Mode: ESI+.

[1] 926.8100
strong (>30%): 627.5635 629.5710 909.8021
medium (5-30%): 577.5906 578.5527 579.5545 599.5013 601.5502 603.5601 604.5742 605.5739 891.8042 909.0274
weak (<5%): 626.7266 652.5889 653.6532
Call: Tentative composition C59H106NO6+. The selected precursor is its M+2 isotope peak. Observed at 27.7 min.

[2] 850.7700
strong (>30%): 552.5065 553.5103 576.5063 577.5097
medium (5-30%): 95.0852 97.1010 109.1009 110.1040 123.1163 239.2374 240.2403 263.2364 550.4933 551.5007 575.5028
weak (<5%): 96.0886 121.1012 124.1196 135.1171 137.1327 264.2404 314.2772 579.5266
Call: Fragments with one fitting formula: 123.1163 C9H15+, 109.1009 C8H13+, 97.1010 C7H13+, 95.0852 C7H11+. Formula: undetermined. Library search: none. Observed at 27.7 min.

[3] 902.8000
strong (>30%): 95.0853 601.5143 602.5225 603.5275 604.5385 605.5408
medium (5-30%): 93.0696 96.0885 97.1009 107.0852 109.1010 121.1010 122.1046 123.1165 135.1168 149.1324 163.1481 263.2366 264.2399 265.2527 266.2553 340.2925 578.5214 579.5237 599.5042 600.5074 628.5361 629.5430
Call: Fragments with one fitting formula: 163.1481 C12H19+, 149.1324 C11H17+, 135.1168 C10H15+, 123.1165 C9H15+, 121.1010 C9H13+, 109.1010 C8H13+, 107.0852 C8H11+, 97.1009 C7H13+, 95.0853 C7H11+, 93.0696 C7H9+. Formula: undetermined. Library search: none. Observed at 27.7 min.

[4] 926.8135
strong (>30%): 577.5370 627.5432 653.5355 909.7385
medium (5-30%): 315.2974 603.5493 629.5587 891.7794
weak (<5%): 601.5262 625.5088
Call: Tentative composition C59H108NO6+. Observed at 27.8 min.

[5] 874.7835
strong (>30%): 575.4522 [C35H61NO5+•] 577.4455 [C35H61O6+] 601.4468 857.6657
medium (5-30%): 551.4623 573.4344 579.4641 603.4680 839.6414
Call: Composition C55H104NO6+; not identified further. This scan alone may not settle the call. Observed at 27.8 min.

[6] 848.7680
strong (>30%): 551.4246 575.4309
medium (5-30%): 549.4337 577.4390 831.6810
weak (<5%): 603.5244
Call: Composition C53H102NO6+; not identified further. This scan alone may not settle the call. Much of the strong signal is not assigned to this ion. Observed at 27.9 min.

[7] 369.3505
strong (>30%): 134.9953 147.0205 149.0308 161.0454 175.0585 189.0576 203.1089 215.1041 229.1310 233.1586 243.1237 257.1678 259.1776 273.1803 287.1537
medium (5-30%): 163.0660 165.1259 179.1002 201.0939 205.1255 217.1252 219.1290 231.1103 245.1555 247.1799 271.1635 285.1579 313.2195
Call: Composition C27H45+; not identified further. This scan alone may not settle the call. Much of the strong signal is not assigned to this ion. Observed at 27.9 min.

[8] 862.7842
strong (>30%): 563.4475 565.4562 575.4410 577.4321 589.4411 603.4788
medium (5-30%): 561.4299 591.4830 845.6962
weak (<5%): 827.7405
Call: Composition C54H104NO6+; not identified further. This scan alone may not settle the call. Much of the strong signal is not assigned to this ion. Observed at 27.9 min.

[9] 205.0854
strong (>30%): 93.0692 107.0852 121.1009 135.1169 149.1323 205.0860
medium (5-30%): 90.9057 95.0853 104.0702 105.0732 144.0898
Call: Composition C12H13O3+; not identified further. Observed at 27.9 min.

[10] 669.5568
strong (>30%): 301.2134 [C18H30NaO2+] 669.5573 [C45H74NaO2+ (precursor)]
medium (5-30%): 161.1325 [C12H17+] 303.2300 [C18H32NaO2+] 369.3508 [C27H45+]
weak (<5%): 147.1165 [C11H15+] 367.3363
Call: Tentatively the lipid CE 18:3 (C45H74O2, [M+Na]+). Observed at 27.9 min.

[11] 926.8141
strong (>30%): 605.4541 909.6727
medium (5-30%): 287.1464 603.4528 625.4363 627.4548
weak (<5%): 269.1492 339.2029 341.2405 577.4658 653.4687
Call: Tentative composition C59H108NO6+. This scan alone may not settle the call. Much of the strong signal is not assigned to this ion. Observed at 28.0 min.

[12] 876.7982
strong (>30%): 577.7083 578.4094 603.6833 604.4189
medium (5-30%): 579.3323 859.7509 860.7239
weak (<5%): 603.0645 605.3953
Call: Composition C55H106NO6+; not identified further. This scan alone may not settle the call. Observed at 28.0 min.

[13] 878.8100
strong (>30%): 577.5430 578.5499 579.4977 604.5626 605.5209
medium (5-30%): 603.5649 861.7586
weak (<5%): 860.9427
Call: Tentative composition C55H106NO6+. The selected precursor is its M+2 isotope peak. Observed at 28.0 min.

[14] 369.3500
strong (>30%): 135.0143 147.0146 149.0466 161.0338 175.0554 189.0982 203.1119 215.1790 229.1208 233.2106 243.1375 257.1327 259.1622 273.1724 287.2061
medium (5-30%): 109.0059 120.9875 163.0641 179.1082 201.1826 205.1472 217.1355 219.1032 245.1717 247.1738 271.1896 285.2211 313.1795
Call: Composition C27H45+; not identified further. This scan alone may not settle the call. Much of the strong signal is not assigned to this ion. Observed at 28.0 min.

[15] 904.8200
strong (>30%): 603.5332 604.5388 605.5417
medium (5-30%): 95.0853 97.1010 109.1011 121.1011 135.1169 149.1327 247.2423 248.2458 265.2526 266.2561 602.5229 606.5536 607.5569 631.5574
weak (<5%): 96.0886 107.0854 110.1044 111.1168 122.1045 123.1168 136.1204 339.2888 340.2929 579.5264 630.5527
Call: Tentative composition C57H108NO6+. The selected precursor is its M+2 isotope peak. Observed at 28.0 min.

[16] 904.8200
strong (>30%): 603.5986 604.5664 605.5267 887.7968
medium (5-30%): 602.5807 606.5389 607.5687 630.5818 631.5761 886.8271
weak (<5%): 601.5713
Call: Tentative composition C57H108NO6+. The selected precursor is its M+2 isotope peak. Observed at 28.0 min.

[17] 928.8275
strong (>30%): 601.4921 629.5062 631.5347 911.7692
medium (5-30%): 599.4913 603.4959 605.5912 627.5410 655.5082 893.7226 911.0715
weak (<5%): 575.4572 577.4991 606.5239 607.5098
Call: Tentative composition C59H110NO6+. This scan alone may not settle the call. Observed at 28.1 min.

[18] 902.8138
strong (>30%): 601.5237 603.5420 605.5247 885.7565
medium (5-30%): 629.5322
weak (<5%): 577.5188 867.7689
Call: Composition C57H108NO6+; not identified further. Observed at 28.1 min.

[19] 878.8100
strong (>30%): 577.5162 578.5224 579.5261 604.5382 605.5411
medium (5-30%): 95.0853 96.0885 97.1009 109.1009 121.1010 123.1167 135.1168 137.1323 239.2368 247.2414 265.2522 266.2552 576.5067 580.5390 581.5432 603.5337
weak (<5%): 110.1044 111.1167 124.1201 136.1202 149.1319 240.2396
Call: Tentative composition C55H106NO6+. The selected precursor is its M+2 isotope peak. Observed at 28.1 min.

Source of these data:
Source: Homo sapiens
MS platform: LTQ Velos ETD
Study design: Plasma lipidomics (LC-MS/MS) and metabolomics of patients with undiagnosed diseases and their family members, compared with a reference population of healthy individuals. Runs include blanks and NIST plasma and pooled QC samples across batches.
Material: blood plasma
Clinical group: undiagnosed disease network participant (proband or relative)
Method: LC-MS/MS lipidomics, positive mode
Dataset: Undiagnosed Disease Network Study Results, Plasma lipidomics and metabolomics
